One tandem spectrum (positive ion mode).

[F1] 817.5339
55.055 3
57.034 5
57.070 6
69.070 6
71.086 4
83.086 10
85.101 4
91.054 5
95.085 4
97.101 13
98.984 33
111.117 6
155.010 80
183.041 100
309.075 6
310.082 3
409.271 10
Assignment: Ion formula probably C40H83O12P2+. Another ion of the same compound would help confirm this. tR 416 s.
Annotated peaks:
- 57.034: C3H5O+
- 57.070: C4H9+
- 69.070: C5H9+
- 83.086: C6H11+
- 91.054: C7H7+
- 97.101: C7H13+
- 98.984: H4O4P+
- 111.117: C8H15+
- 155.010: C3H8O5P+
- 183.041: C5H12O5P+
- 409.271: C20H42O6P+

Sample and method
Source given for the study: environmental samples
Mass spectrometer: Q Exactive
Method: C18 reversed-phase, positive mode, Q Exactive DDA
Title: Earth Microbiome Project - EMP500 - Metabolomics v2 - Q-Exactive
